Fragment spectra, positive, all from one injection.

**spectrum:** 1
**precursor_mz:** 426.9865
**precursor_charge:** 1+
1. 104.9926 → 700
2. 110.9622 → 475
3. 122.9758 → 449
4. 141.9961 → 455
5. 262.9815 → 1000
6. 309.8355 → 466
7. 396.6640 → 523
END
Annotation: Likely inorganic or metal-containing ion. Confidence 0.65. Eluted at 51 s.

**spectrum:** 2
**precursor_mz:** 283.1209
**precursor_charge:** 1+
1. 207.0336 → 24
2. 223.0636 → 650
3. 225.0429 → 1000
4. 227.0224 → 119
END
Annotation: Likely siloxane background ion. Confidence 0.95. Eluted at 50 s.

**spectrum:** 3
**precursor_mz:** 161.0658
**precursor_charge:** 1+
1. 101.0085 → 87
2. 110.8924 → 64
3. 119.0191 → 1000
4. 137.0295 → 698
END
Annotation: Probably not a sample metabolite as such: magnesium adduct ion, MgC5H13O4+. This scan alone may not settle the call. Confidence 0.79. Eluted at 51 s.

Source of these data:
Organism: Homo sapiens
Acquired on: Thermo Scientific Q Exactive Orbitrap
Sample: material: cerebrospinal fluid; clinical group: secondary progressive multiple sclerosis; time: run-in end (before transplantation); method: lipidomics positive mode; treatment: intracerebroventricular transplantation of allogeneic neural stem cells; time group: REND
Data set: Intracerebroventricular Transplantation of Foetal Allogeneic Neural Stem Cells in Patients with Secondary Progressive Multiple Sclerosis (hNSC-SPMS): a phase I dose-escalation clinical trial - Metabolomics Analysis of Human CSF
